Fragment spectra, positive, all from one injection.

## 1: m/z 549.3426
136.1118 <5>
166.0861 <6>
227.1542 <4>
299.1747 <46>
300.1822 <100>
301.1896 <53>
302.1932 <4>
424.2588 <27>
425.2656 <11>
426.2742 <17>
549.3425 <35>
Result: The ion is C32H45N4O4+. This scan alone may not settle the call. Estimated probability 0.91. Eluted at 4.2 min.
Peaks: 136.1118 = C9H14N+; 166.0861 = C9H12NO2+; 227.1542 = C15H19N2+; 299.1747 = C18H23N2O2+; 300.1822 = C18H24N2O2+•; 424.2588 = C25H34N3O3+; 425.2656 = C25H35N3O3+•; 426.2742 = C25H36N3O3+; 549.3425 = C32H45N4O4+ (precursor)

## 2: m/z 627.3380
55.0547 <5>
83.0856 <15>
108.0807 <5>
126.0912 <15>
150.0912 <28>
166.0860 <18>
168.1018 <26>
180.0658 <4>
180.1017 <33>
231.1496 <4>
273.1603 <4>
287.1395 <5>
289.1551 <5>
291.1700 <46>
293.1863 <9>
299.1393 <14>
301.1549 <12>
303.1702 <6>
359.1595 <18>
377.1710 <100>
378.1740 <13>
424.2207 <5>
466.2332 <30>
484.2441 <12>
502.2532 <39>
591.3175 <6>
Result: Ion formula probably C33H47N4O8+. Estimated probability 0.63. Eluted at 4.2 min.
Peaks: 55.0547 = C4H7+; 83.0856 = C6H11+; 108.0807 = C7H10N+; 126.0912 = C7H12NO+; 150.0912 = C9H12NO+; 166.0860 = C9H12NO2+; 168.1018 = C9H14NO2+; 180.0658 = C9H10NO3+; 180.1017 = C10H14NO2+; 231.1496 = C14H19N2O+; 273.1603 = C16H21N2O2+; 287.1395 = C16H19N2O3+; 289.1551 = C16H21N2O3+; 291.1700 = C16H23N2O3+; 293.1863 = C16H25N2O3+; 299.1393 = C17H19N2O3+; 301.1549 = C17H21N2O3+; 303.1702 = C17H23N2O3+; 359.1595 = C19H23N2O5+; 377.1710 = C19H25N2O6+; 466.2332 = C26H32N3O5+; 484.2441 = C26H34N3O6+; 502.2532 = C26H36N3O7+; 591.3175 = C33H43N4O6+ (2 H2O lost)

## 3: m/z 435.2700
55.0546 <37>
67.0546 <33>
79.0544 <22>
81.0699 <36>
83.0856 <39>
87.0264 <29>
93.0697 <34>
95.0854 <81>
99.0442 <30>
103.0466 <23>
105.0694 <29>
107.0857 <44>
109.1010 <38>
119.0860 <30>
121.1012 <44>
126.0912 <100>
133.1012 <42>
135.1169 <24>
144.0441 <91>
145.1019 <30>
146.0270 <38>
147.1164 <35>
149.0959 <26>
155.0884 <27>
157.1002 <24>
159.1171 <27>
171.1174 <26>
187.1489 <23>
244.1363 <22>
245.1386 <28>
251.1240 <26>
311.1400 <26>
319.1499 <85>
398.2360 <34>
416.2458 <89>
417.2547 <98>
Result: Ion formula probably C23H40NaO6+. This spectrum alone may not be enough to confirm it. Estimated probability 0.59. Eluted at 4.2 min.
Peaks: 55.0546 = C4H7+; 67.0546 = C5H7+; 79.0544 = C6H7+; 81.0699 = C6H9+; 83.0856 = C6H11+; 93.0697 = C7H9+; 95.0854 = C7H11+; 99.0442 = C5H7O2+; 105.0694 = C8H9+; 107.0857 = C8H11+; 109.1010 = C8H13+; 119.0860 = C9H11+; 121.1012 = C9H13+; 133.1012 = C10H13+; 135.1169 = C10H15+; 145.1019 = C11H13+; 147.1164 = C11H15+; 149.0959 = C10H13O+; 157.1002 = C12H13+; 159.1171 = C12H15+; 171.1174 = C13H15+; 187.1489 = C14H19+; 245.1386 = C12H21O5+
Candidates for C23H40O6 [M+Na]+, with the chance of each: 2,4-diacetyloxyheptadec-16-enyl acetate, C=CCCCCCCCCCCCC(CC(COC(C)=O)OC(C)=O)OC(C)=O 13%; other 87%

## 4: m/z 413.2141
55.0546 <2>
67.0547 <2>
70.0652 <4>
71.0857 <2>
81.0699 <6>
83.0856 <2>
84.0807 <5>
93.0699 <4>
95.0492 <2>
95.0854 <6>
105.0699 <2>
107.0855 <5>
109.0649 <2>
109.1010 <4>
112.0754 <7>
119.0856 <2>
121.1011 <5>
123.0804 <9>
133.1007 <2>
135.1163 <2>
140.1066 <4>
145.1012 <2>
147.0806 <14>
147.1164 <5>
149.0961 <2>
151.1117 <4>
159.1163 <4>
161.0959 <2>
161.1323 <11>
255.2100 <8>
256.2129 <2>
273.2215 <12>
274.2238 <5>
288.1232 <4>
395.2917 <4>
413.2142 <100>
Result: By mass alone: 161.1323 C12H17+, 159.1163 C12H15+, 151.1117 C10H15O+, 149.0961 C10H13O+, 147.1164 C11H15+, 145.1012 C11H13+, 140.1066 C8H14NO+, 135.1163 C10H15+, 133.1007 C10H13+, 123.0804 C8H11O+, 121.1011 C9H13+, 119.0856 C9H11+, 112.0754 C6H10NO+, 109.1010 C8H13+, 109.0649 C7H9O+, 107.0855 C8H11+, 105.0699 C8H9+, 95.0854 C7H11+, 95.0492 C6H7O+, 93.0699 C7H9+, 84.0807 C5H10N+, 83.0856 C6H11+, 81.0699 C6H9+, 71.0857 C5H11+, 70.0652 C4H8N+, 67.0547 C5H7+, 55.0546 C4H7+. Possible markers: 84.0807 (lysine or pipecolate immonium), 70.0652 (proline immonium). Eluted at 4.2 min.

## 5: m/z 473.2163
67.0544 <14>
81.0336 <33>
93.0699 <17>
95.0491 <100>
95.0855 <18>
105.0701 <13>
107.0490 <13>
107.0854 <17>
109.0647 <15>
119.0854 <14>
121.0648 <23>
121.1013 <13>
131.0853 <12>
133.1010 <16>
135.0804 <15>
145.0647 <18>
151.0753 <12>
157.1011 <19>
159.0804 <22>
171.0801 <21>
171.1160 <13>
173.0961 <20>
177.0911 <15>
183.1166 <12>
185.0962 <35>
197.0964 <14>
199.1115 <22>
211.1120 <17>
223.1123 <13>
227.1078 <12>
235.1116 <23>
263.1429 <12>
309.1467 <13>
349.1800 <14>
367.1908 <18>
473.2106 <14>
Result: Likely formula C26H32O8 ([M+H]+, ion C26H33O8+). Estimated probability 0.87. Eluted at 4.2 min.
Peaks: 67.0544 = C5H7+; 81.0336 = C5H5O+; 93.0699 = C7H9+; 95.0491 = C6H7O+; 95.0855 = C7H11+; 105.0701 = C8H9+; 107.0490 = C7H7O+; 107.0854 = C8H11+; 109.0647 = C7H9O+; 119.0854 = C9H11+; 121.0648 = C8H9O+; 121.1013 = C9H13+; 131.0853 = C10H11+; 133.1010 = C10H13+; 135.0804 = C9H11O+; 145.0647 = C10H9O+; 151.0753 = C9H11O2+; 157.1011 = C12H13+; 159.0804 = C11H11O+; 171.0801 = C12H11O+; 171.1160 = C13H15+; 173.0961 = C12H13O+; 177.0911 = C11H13O2+; 183.1166 = C14H15+; 185.0962 = C13H13O+; 197.0964 = C14H13O+; 199.1115 = C14H15O+; 211.1120 = C15H15O+; 223.1123 = C16H15O+; 235.1116 = C17H15O+; 263.1429 = C19H19O+; 349.1800 = C23H25O3+; 367.1908 = C23H27O4+
Candidates for C26H32O8 [M+H]+, with the chance of each: deoxylimonoic acid, CC1=C2CC(=O)OC(c3ccoc3)C2(C)CCC1C12COC(=O)CC1OC(C)(C)C2CC(=O)O 26%; C=C1C2CCC3(C)C(c4ccoc4)OC(=O)CC13OC1CC(=O)OC(C)(C)C(C(=O)OC)C12C 6%; CC1(C)OC2CC(=O)OCC23C1CC(=O)C1(C)C3CCC2(C)C(c3ccoc3)OC(=O)CC21O 4%; C=C1C2CCC3(C)C(c4ccoc4)OC(=O)CC13OC1CC(=O)C(C)(C)C(C(O)C(=O)O)C12C 4%; other 60%

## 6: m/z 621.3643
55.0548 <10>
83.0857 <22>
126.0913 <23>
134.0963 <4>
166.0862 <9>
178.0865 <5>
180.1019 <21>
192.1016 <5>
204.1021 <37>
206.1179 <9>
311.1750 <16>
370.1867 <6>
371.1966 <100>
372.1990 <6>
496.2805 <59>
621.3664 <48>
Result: Ion formula probably C35H49N4O6+. Estimated probability 0.56. Eluted at 4.2 min.
Peaks: 55.0548 = C4H7+; 83.0857 = C6H11+; 126.0913 = C7H12NO+; 134.0963 = C9H12N+; 166.0862 = C9H12NO2+; 178.0865 = C10H12NO2+; 180.1019 = C10H14NO2+; 192.1016 = C11H14NO2+; 204.1021 = C12H14NO2+; 206.1179 = C12H16NO2+; 311.1750 = C19H23N2O2+; 371.1966 = C21H27N2O4+; 496.2805 = C28H38N3O5+; 621.3664 = C35H49N4O6+ (precursor)

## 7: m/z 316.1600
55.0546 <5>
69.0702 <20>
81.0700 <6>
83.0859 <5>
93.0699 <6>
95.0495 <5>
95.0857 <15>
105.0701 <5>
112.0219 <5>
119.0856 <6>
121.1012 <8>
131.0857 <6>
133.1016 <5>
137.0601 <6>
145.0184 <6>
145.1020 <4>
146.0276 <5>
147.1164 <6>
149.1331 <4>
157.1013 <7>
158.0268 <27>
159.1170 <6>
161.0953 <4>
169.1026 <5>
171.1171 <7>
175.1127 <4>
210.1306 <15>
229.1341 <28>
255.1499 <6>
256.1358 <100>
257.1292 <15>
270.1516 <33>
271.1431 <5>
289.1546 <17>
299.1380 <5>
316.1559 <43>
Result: Ion formula probably C15H26NO4S+. Estimated probability 0.75. Eluted at 4.2 min.
Peaks: 55.0546 = C4H7+; 69.0702 = C5H9+; 81.0700 = C6H9+; 83.0859 = C6H11+; 93.0699 = C7H9+; 95.0495 = C6H7O+; 95.0857 = C7H11+; 105.0701 = C8H9+; 112.0219 = C5H6NS+; 119.0856 = C9H11+; 121.1012 = C9H13+; 131.0857 = C10H11+; 133.1016 = C10H13+; 137.0601 = C8H9O2+; 145.1020 = C11H13+; 146.0276 = C5H8NO2S+; 147.1164 = C11H15+; 149.1331 = C11H17+; 157.1013 = C12H13+; 158.0268 = C6H8NO2S+; 159.1170 = C12H15+; 161.0953 = C11H13O+; 171.1171 = C13H15+; 175.1127 = C12H15O+; 210.1306 = C12H20NS+; 256.1358 = C13H22NO2S+ (C2H4O2 lost); 270.1516 = C14H24NO2S+ (CH2O2 lost); 316.1559 = C15H26NO4S+ (precursor)

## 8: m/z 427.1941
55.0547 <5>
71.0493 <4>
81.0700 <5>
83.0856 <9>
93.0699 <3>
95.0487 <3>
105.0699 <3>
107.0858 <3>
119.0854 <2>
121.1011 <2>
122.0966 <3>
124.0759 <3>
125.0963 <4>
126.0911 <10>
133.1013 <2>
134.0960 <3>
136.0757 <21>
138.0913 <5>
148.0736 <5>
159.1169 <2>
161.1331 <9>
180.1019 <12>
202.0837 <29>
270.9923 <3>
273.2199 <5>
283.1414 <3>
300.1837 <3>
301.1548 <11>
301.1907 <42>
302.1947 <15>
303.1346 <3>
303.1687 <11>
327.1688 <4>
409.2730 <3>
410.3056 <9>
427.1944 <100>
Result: Ion formula probably C19H32NaO9+. This scan alone may not settle the call. Eluted at 4.1 min.

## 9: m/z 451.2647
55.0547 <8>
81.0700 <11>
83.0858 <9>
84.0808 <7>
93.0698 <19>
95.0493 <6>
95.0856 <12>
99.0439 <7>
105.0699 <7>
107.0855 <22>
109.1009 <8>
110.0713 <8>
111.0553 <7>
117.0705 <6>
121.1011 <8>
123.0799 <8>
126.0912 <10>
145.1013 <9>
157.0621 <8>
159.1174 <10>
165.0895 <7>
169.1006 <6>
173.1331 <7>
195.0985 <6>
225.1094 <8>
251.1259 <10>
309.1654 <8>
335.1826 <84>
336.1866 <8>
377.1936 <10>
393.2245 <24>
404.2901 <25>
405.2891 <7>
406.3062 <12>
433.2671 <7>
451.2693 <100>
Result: By mass alone: 169.1006 C13H13+, 159.1174 C12H15+, 145.1013 C11H13+, 126.0912 C7H12NO+, 121.1011 C9H13+, 111.0553 C5H7N2O+, 110.0713 C5H8N3+, 109.1009 C8H13+, 107.0855 C8H11+, 105.0699 C8H9+, 99.0439 C5H7O2+, 95.0856 C7H11+, 95.0493 C6H7O+, 93.0698 C7H9+, 84.0808 C5H10N+, 83.0858 C6H11+, 81.0700 C6H9+, 55.0547 C4H7+. Eluted at 4.3 min.

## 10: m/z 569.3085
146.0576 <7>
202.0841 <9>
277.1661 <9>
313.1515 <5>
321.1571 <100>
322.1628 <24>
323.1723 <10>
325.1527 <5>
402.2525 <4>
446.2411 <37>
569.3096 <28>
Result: Likely formula C32H42N4O4 ([M+Na]+, ion C32H42N4NaO4+). This ion alone may not settle the call. Estimated probability 0.72. Eluted at 4.2 min.
Peaks: 146.0576 = C7H9NNaO+; 202.0841 = C10H13NNaO2+; 277.1661 = C14H21N4O2+; 313.1515 = C16H22N2NaO3+; 321.1571 = C18H22N2NaO2+; 325.1527 = C17H22N2NaO3+; 446.2411 = C25H33N3NaO3+; 569.3096 = C32H42N4NaO4+ (precursor)

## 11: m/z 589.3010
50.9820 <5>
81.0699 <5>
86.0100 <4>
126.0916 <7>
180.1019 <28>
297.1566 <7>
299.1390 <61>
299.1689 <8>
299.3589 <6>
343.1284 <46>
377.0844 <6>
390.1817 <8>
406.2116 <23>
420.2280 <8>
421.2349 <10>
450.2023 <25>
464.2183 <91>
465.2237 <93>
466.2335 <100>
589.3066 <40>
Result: Ion formula probably C33H41N4O6+. This ion alone may not settle the call. Estimated probability 0.70. Eluted at 4.2 min.
Peaks: 81.0699 = C6H9+; 126.0916 = C7H12NO+; 180.1019 = C10H14NO2+; 299.1390 = C17H19N2O3+; 343.1284 = C18H19N2O5+; 390.1817 = C23H24N3O3+; 406.2116 = C24H28N3O3+; 420.2280 = C25H30N3O3+; 421.2349 = C25H31N3O3+•; 450.2023 = C25H28N3O5+; 464.2183 = C26H30N3O5+; 466.2335 = C26H32N3O5+; 589.3066 = C33H41N4O6+ (precursor)

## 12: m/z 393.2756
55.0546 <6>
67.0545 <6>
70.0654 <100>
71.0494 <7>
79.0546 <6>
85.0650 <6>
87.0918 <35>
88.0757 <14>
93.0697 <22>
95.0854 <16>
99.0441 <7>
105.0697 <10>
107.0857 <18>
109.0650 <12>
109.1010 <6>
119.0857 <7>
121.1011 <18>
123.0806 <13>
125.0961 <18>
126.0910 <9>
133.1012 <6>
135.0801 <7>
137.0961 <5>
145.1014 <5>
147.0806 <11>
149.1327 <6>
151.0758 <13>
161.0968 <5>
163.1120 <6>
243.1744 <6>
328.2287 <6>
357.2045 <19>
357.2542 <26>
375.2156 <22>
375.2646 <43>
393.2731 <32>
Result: Likely formula C22H36N2O4 ([M+H]+, ion C22H37N2O4+). This scan alone may not settle the call. Estimated probability 0.73. Eluted at 4.2 min.
Peaks: 55.0546 = C4H7+; 67.0545 = C5H7+; 70.0654 = C4H8N+; 71.0494 = C4H7O+; 79.0546 = C6H7+; 85.0650 = C5H9O+; 87.0918 = C4H11N2+; 88.0757 = C4H10NO+; 93.0697 = C7H9+; 95.0854 = C7H11+; 99.0441 = C5H7O2+; 105.0697 = C8H9+; 107.0857 = C8H11+; 109.0650 = C7H9O+; 109.1010 = C8H13+; 119.0857 = C9H11+; 121.1011 = C9H13+; 123.0806 = C8H11O+; 125.0961 = C8H13O+; 126.0910 = C7H12NO+; 133.1012 = C10H13+; 135.0801 = C9H11O+; 137.0961 = C9H13O+; 145.1014 = C11H13+; 147.0806 = C10H11O+; 149.1327 = C11H17+; 151.0758 = C9H11O2+; 161.0968 = C11H13O+; 163.1120 = C11H15O+; 243.1744 = C17H23O+; 357.2542 = C22H33N2O2+ (2 H2O lost); 375.2646 = C22H35N2O3+ (H2O lost); 393.2731 = C22H37N2O4+ (precursor)

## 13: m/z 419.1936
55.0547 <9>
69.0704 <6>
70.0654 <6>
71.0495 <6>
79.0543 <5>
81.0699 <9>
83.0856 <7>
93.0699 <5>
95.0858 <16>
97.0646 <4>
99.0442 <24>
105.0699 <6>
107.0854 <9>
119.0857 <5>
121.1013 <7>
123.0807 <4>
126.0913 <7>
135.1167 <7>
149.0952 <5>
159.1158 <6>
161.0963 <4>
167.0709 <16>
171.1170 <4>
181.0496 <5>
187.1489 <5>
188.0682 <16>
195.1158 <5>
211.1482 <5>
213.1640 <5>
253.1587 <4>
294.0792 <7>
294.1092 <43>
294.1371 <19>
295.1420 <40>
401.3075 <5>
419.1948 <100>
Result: Ion formula probably C23H28N2NaO4+. Estimated probability 0.66. Eluted at 4.2 min.
Peaks: 55.0547 = C4H7+; 69.0704 = C5H9+; 70.0654 = C4H8N+; 71.0495 = C4H7O+; 79.0543 = C6H7+; 81.0699 = C6H9+; 83.0856 = C6H11+; 93.0699 = C7H9+; 95.0858 = C7H11+; 97.0646 = C6H9O+; 99.0442 = C5H7O2+; 105.0699 = C8H9+; 107.0854 = C8H11+; 119.0857 = C9H11+; 121.1013 = C9H13+; 123.0807 = C8H11O+; 126.0913 = C7H12NO+; 135.1167 = C10H15+; 149.0952 = C10H13O+; 159.1158 = C12H15+; 161.0963 = C11H13O+; 167.0709 = C9H11O3+; 171.1170 = C13H15+; 181.0496 = C9H9O4+; 187.1489 = C14H19+; 188.0682 = C9H11NNaO2+; 195.1158 = C15H15+; 211.1482 = C16H19+; 213.1640 = C16H21+; 253.1587 = C18H21O+; 294.1092 = C16H17NNaO3+; 295.1420 = C16H20N2NaO2+; 419.1948 = C23H28N2NaO4+ (precursor)

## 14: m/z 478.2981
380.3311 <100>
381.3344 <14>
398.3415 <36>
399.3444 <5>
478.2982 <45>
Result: Ion formula probably C27H44NO4S+. This scan alone may not settle the call. Estimated probability 0.72. Eluted at 4.1 min.
Peaks: 380.3311 = C27H42N+ (H2O4S lost); 398.3415 = C27H44NO+ (SO3 lost); 478.2982 = C27H44NO4S+ (precursor)

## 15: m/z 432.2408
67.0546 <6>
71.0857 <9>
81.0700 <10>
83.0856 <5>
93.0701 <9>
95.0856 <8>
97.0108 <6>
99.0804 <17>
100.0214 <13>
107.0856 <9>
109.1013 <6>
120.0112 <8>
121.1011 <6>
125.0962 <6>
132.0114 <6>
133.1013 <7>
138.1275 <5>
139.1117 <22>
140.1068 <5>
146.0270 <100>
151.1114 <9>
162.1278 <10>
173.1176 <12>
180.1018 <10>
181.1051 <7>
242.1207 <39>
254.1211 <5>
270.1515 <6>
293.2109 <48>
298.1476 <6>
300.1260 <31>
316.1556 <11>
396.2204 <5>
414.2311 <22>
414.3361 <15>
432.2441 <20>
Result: Likely formula C21H37NO6S ([M+H]+, ion C21H38NO6S+). Estimated probability 0.87. Eluted at 4.2 min.
Peaks: 67.0546 = C5H7+; 71.0857 = C5H11+; 81.0700 = C6H9+; 83.0856 = C6H11+; 93.0701 = C7H9+; 95.0856 = C7H11+; 97.0108 = C5H5S+; 99.0804 = C6H11O+; 100.0214 = C4H6NS+; 107.0856 = C8H11+; 109.1013 = C8H13+; 120.0112 = C3H6NO2S+; 121.1011 = C9H13+; 125.0962 = C8H13O+; 132.0114 = C4H6NO2S+; 133.1013 = C10H13+; 138.1275 = C9H16N+; 139.1117 = C9H15O+; 140.1068 = C8H14NO+; 146.0270 = C5H8NO2S+; 151.1114 = C10H15O+; 162.1278 = C11H16N+; 173.1176 = C9H17O3+; 180.1018 = C10H14NO2+; 181.1051 = C11H17S+; 242.1207 = C12H20NO2S+; 254.1211 = C13H20NO2S+; 270.1515 = C14H24NO2S+; 293.2109 = C18H29O3+; 298.1476 = C15H24NO3S+; 300.1260 = C14H22NO4S+; 396.2204 = C21H34NO4S+ (2 H2O lost); 414.2311 = C21H36NO5S+ (H2O lost); 432.2441 = C21H38NO6S+ (precursor)

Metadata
Sample origin: Homo sapiens
Acquired on: Q Exactive
Treatment: baseline (normal sleep)
Method: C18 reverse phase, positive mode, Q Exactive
Material: stool
Extract: ethanol-water (9:1)
Time: visit 2
Title: ONR Primary - Stool
